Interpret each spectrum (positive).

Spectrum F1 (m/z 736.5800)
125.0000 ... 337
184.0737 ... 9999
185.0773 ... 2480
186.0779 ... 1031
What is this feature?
A weak lead: PC O-32:0;O, C40H82NO8P, [M+H]+. Observed at 1210 s.
Peak assignments: m/z 184.0737 C5H15NO4P+

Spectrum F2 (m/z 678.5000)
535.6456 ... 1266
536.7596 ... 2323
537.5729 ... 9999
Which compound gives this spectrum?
Likely inorganic or metal-containing ion. Observed at 1083 s.

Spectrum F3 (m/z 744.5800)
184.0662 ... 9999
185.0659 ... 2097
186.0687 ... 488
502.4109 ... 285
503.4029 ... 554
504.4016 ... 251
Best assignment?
Ion formula probably C42H81NO7P+. What was isolated is the M+2 isotope of that ion. Observed at 1195 s.

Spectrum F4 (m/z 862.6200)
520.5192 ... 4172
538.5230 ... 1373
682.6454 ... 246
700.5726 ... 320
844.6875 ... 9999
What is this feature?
Ion formula probably C46H88NO13+. A better scan would help confirm this. Much of the strong signal is not assigned to this ion. Observed at 1100 s.

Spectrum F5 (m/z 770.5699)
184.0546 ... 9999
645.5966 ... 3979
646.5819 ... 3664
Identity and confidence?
The ion is C43H81NO8P+. A better scan would help confirm this. Much of the strong signal is not assigned to this ion. Observed at 1089 s.

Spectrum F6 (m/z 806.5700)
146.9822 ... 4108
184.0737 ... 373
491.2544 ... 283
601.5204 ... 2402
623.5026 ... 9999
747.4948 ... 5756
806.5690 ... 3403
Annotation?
Likely the lipid PC 36:3 (C44H82NO8P, [M+Na]+). Observed at 1176 s.
Peak assignments: m/z 806.5690 C44H82NNaO8P+ (precursor); m/z 747.4948 C41H73NaO8P+ (C3H9N lost); m/z 146.9822 C2H5NaO4P+

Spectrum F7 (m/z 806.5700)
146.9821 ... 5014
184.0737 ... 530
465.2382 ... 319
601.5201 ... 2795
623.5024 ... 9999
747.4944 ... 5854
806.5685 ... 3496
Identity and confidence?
Likely the lipid PC 36:3 (C44H82NO8P, [M+Na]+). Observed at 1155 s.
Peak assignments: m/z 806.5685 C44H82NNaO8P+ (precursor); m/z 747.4944 C41H73NaO8P+ (C3H9N lost); m/z 146.9821 C2H5NaO4P+

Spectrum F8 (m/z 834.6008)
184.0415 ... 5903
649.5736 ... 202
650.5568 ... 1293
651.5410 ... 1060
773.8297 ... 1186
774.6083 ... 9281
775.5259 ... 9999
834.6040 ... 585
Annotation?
Ion formula probably C48H85NO8P+. A better scan would help confirm this. Observed at 1186 s.

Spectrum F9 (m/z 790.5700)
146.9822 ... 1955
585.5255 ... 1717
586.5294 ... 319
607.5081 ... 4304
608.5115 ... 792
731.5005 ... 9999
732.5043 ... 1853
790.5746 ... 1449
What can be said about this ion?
Likely formula C44H82NO7P ([M+Na]+, ion C44H82NNaO7P+). Class: Glycerophospholipids. Observed at 1196 s.
Peak assignments: m/z 790.5746 C44H82NNaO7P+ (precursor); m/z 731.5005 C41H73NaO7P+ (C3H9N lost); m/z 585.5255 C39H69O3+; m/z 146.9822 C2H5NaO4P+

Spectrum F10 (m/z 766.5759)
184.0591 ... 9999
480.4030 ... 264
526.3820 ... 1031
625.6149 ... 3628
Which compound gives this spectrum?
Ion formula probably C44H81NO7P+. A better scan would help confirm this. Observed at 1175 s.

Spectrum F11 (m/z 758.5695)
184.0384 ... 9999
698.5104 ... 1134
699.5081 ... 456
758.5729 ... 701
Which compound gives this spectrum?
Ion formula probably C42H81NO8P+. A better scan would help confirm this. Observed at 1194 s.

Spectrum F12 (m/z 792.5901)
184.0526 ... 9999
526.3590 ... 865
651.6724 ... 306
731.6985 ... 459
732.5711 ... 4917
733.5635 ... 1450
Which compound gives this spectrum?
Likely the lipid PC 38:4 (C46H84NO8P, [M+H-H2O]+). Observed at 1193 s.
Peak assignments: m/z 732.5711 C44H79NO5P+ (C2H4O2 lost)

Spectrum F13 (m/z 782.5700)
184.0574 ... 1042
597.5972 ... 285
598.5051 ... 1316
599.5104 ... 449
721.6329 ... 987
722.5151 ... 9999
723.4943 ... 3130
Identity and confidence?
Likely the lipid PC 36:4 (C44H80NO8P, [M+H]+). Observed at 1144 s.
Peak assignments: m/z 723.4943 C41H72O8P+ (C3H9N lost); m/z 722.5151 C41H73NO7P+ (C3H8O lost)

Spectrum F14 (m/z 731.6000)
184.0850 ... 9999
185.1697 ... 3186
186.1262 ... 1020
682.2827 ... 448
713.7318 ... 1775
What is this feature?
Ion formula probably C41H82N2O6P+. What was isolated is the M+2 isotope of that ion. Observed at 1113 s.

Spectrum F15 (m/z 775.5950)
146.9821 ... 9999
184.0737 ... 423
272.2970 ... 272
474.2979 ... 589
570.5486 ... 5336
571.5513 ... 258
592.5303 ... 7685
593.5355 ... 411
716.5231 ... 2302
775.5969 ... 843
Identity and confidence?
Ion formula probably C42H84N2O8P+. A better scan would help confirm this. Observed at 1161 s.
Peak assignments: m/z 775.5969 C42H84N2O8P+ (precursor); m/z 716.5231 C39H75NO8P+ (C3H9N lost); m/z 592.5303 C37H70NO4+; m/z 474.2979 C24H45NO6P+; m/z 184.0737 C5H15NO4P+

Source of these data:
MS platform: LTQ Velos ETD
Study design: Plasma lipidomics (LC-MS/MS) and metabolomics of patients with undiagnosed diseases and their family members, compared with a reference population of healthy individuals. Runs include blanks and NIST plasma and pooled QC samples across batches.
Run type: pooled QC
Method: LC-MS/MS lipidomics, positive mode
Dataset: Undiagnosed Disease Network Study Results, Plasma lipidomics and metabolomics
